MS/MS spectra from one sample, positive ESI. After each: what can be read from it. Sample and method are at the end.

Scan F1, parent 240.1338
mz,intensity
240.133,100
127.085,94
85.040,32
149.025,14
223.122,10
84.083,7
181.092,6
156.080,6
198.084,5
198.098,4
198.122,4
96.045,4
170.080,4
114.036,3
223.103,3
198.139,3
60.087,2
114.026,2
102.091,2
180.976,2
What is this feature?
Fragments with one fitting formula: 85.040 C3H5N2O+. Tentative formulas, best first: C11H18N3O3+ (43% of fragment height). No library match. tR 5.0 min.

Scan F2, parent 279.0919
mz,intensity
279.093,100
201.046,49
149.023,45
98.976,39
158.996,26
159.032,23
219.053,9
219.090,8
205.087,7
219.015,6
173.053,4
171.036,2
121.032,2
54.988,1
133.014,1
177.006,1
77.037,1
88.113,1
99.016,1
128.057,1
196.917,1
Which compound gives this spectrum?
[M+H]+ of C18H15OP: Triphenylphosphine oxide, O=P(c1ccccc1)(c1ccccc1)c1ccccc1, or an isomer much like it. tR 5.0 min.

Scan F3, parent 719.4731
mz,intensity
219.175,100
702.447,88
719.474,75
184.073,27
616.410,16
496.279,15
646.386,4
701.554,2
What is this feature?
Precursor loses NH3 to 702.447. Tentative formulas, best first: C42H63N4O6+ (86% of fragment height). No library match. tR 5.1 min.

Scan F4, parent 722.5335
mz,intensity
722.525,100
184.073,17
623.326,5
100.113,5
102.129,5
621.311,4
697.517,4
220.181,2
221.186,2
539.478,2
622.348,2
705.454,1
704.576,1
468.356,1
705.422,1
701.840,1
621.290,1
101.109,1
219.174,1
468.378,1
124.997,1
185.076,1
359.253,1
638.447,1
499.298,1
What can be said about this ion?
Fragments with one fitting formula: 102.129 C6H16N+, 100.113 C6H14N+. No confident formula. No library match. tR 5.1 min.

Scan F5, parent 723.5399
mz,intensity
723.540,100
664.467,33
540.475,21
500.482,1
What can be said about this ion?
Tentatively the lipid SM 34:2;O2 (C39H77N2O6P, [M+Na]+). tR 5.3 min.
Fragment ions: 664.467 C36H68NNaO6P+ | 723.540 precursor

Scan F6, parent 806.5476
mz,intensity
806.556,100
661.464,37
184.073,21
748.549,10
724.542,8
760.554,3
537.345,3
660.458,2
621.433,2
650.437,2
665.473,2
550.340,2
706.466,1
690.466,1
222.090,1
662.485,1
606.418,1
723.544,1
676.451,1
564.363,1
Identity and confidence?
Tentative composition C42H81NO11P+. tR 5.3 min.
Fragment ions: 184.073 C5H15NO4P+ | 650.437 C33H65NO9P+ | 660.458 C35H67NO8P+ | 665.473 C35H70O9P+ | 748.549 C40H79NO9P+ | 806.556 precursor

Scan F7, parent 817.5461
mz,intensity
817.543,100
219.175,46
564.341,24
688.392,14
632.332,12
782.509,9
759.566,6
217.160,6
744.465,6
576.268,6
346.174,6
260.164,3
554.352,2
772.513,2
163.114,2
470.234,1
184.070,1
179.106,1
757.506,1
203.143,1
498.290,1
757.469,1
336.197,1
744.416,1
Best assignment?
Likely formula C48H69N3O7 ([M+NH4]+, ion C48H73N4O7+). tR 5.3 min.
Fragment ions: 217.160 C15H21O+ | 219.175 C15H23O+ | 260.164 C16H22NO2+ | 564.341 C33H46N3O5+ | 576.268 C32H38N3O7+ | 632.332 C36H46N3O7+ | 688.392 C40H54N3O7+ | 744.465 C45H64N2O7+• | 782.509 C48H68N3O6+ | 817.543 precursor
Chance of each structure for C48H69N3O7 [M+NH4]+: 12% CC(C)(C)c1cc(Cn2c(=O)n(Cc3cc(C(C)(C)C)c(O)c(C(C)(C)C)c3)c(=O)n(C(O)c3cc(C(C)(C)C)c(O)c(C(C)(C)C)c3)c2=O)cc(C(C)(C)C)c1O (in silico) | 4% CC(C)(C)c1cc(Cn2c(=O)n(Cc3cc(C(C)(C)C)c(O)c(C(C)(C)C)c3)c(=O)n(Cc3cc(C(C)(C)C)c(O)c(C(C)(C)CO)c3)c2=O)cc(C(C)(C)C)c1O (in silico) | 84% something else

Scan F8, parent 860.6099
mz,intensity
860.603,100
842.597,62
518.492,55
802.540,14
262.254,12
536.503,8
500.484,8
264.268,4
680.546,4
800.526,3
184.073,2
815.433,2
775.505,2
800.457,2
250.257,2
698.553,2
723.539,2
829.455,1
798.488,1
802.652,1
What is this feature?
Tentatively the lipid Hex2Cer 34:2;O2 (C46H85NO13, [M+H]+). tR 5.3 min.
Fragment ions: 262.254 C18H32N+ | 264.268 C18H34N+ | 500.484 C34H62NO+ | 518.492 C34H64NO2+ | 536.503 C34H66NO3+ | 680.546 C40H74NO7+ | 802.540 C43H78O13+• | 842.597 C46H84NO12+ | 860.603 precursor

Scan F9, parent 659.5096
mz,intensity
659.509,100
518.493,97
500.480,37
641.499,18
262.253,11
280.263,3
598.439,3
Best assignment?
Tentatively the lipid PE-Cer 34:2;O2 (C36H71N2O6P, [M+H]+). tR 5.3 min.
Fragment ions: 262.253 C18H32N+ | 500.480 C34H62NO+ | 518.493 C34H64NO2+ | 641.499 C36H70N2O5P+ | 659.509 precursor

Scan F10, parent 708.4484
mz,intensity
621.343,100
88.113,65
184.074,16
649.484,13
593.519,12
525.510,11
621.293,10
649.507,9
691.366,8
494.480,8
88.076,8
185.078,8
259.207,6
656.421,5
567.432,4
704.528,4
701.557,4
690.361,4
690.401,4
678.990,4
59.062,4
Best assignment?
Fragments with one fitting formula: 88.113 C5H14N+, 88.076 C4H10NO+. No confident formula. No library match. tR 5.4 min.

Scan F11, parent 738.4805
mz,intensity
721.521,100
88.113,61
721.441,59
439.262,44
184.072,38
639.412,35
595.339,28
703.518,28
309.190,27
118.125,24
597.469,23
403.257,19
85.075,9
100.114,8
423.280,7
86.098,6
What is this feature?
Fragments with one fitting formula: 88.113 C5H14N+, 85.075 C4H9N2+. No confident formula. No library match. tR 5.4 min.

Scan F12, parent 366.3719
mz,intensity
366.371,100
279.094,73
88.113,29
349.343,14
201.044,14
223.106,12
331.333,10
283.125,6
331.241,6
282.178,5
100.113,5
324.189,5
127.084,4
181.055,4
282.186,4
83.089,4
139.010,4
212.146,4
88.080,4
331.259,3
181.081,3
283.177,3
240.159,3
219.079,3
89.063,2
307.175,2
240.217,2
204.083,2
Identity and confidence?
Precursor loses H2O + NH3 to 331.333. Fragments with one fitting formula: 100.113 C6H14N+, 88.113 C5H14N+. No confident formula. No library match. tR 5.4 min.

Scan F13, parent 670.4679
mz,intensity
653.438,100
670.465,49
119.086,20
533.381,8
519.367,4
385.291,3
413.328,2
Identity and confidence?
Likely formula C40H60O7 ([M+NH4]+, ion C40H64NO7+). tR 5.4 min.
Fragment ions: 119.086 C9H11+ | 533.381 C32H53O6+ | 653.438 C40H61O7+ | 670.465 precursor
Chance of each structure for C40H60O7 [M+NH4]+: 30% CCCCCCCCCCCCCCCCCC(=O)OCC(O)C1OC(c2ccc(C)cc2)OC2COC(c3ccc(C)cc3)OC21 | 3% CCCCCCCCCCCCCCCCCC(=O)OCC(O)C1OC(c2ccc(C)c(C)c2)OC2COC(c3ccccc3)OC21 (in silico) | 3% CCCCCCCCCCCCCCCC(=O)OCC(O)C1OC(c2ccc(CC)cc2)OC2COC(c3ccc(CC)cc3)OC21 (in silico) | 64% something else

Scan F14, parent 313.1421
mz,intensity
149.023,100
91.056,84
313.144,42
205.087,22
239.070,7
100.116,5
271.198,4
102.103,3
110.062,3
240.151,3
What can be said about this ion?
[M+H]+ of C19H20O4; probably Benzyl butyl phthalate, CCCCOC(=O)c1ccccc1C(=O)OCc1ccccc1 or a near isomer. tR 5.4 min.
Fragment ions: 149.023 C8H5O3+ | 205.087 C12H13O3+ | 239.070 C15H11O3+ | 313.144 precursor
Chance of each structure for C19H20O4 [M+H]+: 45% Benzyl butyl phthalate, CCCCOC(=O)c1ccccc1C(=O)OCc1ccccc1 | 55% something else

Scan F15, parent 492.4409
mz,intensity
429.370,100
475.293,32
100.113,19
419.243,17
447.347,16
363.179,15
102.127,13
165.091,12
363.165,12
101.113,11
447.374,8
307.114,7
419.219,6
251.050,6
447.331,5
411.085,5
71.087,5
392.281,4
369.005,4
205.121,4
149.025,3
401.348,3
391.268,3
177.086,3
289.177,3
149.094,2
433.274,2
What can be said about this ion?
Tentative composition C31H58NO3+. A better scan would help confirm this. tR 5.4 min.
Fragment ions: 71.087 C5H11+ | 165.091 C10H13O2+ | 429.370 C29H49O2+

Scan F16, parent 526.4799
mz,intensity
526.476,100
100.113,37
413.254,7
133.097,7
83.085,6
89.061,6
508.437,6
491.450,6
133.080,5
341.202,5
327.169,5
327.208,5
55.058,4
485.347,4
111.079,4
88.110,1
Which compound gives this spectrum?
Fragments with one fitting formula: 100.113 C6H14N+, 83.085 C6H11+. No confident formula. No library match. tR 5.4 min.

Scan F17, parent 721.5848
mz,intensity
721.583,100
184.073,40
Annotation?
Tentative composition C39H82N2O7P+. tR 5.5 min.
Fragment ions: 184.073 C5H15NO4P+ | 721.583 precursor

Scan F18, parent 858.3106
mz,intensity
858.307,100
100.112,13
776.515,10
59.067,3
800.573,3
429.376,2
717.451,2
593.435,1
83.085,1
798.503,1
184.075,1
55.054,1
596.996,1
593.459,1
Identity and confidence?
Fragments with one fitting formula: 100.112 C6H14N+, 83.085 C6H11+, 55.054 C4H7+. No confident formula. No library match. tR 5.5 min.

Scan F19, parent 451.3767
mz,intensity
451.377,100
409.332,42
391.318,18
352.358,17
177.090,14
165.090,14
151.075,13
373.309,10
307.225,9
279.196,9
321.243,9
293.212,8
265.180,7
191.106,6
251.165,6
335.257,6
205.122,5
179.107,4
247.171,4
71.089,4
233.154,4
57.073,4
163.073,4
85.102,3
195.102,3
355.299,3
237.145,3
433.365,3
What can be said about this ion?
Precursor loses C3H6 to 409.332. Fragments with one fitting formula: 85.102 C6H13+. No confident formula. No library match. tR 5.5 min.

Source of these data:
Method: reversed-phase LC-MS, positive mode, QTOF
Run type: pooled QC
Dataset: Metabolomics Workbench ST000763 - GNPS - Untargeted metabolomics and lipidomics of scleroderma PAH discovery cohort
